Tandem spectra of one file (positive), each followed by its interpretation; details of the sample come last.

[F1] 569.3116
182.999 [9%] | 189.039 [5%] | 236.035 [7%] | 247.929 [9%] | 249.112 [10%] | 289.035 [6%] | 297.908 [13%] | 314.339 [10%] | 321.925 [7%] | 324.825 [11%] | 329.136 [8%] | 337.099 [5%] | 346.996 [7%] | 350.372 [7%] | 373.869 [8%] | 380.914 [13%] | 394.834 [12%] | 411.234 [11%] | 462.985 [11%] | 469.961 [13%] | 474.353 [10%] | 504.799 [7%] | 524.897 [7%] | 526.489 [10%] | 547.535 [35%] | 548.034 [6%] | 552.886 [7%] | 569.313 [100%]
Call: Tentative composition C24H50NaO13+. This ion alone may not settle the call. Some main peaks are unassigned, so the spectrum may be mixed. tR 2.9 min.

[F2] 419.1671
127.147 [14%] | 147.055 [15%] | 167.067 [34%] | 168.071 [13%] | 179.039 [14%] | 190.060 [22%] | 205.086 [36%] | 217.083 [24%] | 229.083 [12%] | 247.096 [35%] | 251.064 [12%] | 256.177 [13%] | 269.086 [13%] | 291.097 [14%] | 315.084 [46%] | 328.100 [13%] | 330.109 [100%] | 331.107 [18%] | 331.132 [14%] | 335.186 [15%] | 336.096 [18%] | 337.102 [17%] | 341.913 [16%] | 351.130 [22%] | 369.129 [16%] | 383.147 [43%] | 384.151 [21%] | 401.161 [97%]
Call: Tentatively syringaresinol, COc1cc(C2OCC3C(c4cc(OC)c(O)c(OC)c4)OCC23)cc(OC)c1O (C22H26O8, [M+H]+). Some main peaks are unassigned, so the spectrum may be mixed. tR 3.1 min.

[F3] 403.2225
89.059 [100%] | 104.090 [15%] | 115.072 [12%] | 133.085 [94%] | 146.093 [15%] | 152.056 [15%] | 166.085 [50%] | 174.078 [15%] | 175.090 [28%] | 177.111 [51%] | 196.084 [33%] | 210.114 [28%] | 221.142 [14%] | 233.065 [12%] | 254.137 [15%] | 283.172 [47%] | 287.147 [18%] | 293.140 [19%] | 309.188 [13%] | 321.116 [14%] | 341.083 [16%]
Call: Small ions: 89.059 C4H9O2+. Formula candidates: C22H31N2O5+, score 0.15. tR 3.6 min.

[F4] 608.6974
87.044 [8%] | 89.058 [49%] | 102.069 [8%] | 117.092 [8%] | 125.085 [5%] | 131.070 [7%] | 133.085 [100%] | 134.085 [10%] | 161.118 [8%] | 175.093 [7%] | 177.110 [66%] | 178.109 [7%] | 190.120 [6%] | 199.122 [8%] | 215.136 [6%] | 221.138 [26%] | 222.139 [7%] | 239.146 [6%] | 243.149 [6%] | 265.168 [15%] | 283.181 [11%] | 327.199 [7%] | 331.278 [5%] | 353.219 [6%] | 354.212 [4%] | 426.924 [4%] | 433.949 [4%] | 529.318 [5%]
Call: Small ions: 89.058 C4H9O2+, 87.044 C4H7O2+. tR 4.0 min.

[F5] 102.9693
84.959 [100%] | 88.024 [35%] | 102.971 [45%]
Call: Reads as inorganic or metal-containing ion. A better scan would help confirm this. tR 4.1 min.

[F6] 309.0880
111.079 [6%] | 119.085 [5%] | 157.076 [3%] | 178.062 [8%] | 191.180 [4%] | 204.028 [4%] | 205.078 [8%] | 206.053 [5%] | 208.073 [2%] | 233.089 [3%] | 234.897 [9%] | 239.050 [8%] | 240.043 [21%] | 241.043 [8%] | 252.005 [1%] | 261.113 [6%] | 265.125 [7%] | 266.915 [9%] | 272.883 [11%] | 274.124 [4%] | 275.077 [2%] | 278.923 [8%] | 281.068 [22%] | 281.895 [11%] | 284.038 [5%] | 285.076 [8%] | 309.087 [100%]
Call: Tentatively alprazolam, Cc1nnc2n1-c1ccc(Cl)cc1C(c1ccccc1)=NC2 (C17H13ClN4, [M+H]+). tR 4.2 min.

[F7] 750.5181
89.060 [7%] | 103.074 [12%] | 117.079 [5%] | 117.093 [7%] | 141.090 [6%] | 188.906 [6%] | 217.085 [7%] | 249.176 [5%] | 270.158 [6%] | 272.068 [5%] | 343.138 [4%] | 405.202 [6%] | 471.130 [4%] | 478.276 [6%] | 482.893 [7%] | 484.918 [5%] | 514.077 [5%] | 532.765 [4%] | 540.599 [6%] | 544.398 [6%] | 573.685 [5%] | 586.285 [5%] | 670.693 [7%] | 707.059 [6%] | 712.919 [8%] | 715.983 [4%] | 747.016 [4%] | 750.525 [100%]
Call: Small ions: 117.093 C6H13O2+, 89.060 C4H9O2+. tR 4.6 min.

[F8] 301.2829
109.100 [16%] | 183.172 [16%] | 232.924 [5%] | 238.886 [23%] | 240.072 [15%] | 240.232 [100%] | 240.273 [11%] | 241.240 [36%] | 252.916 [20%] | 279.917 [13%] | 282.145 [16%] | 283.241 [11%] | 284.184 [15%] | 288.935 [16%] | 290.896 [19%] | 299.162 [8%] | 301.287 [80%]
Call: The ion is C17H37N2O2+. A better scan would help confirm this. tR 4.7 min.

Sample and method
Organism: Homo sapiens
Mass spectrometer: maXis
Preparation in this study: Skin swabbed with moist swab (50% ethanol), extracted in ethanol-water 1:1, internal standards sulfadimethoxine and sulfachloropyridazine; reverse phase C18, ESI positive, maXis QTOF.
Material: facial skin swab
Method: C18 reverse phase, ESI positive, maXis
Clinical group: healthy
Extract: ethanol-water 1:1
Title: Shiseido skin samples
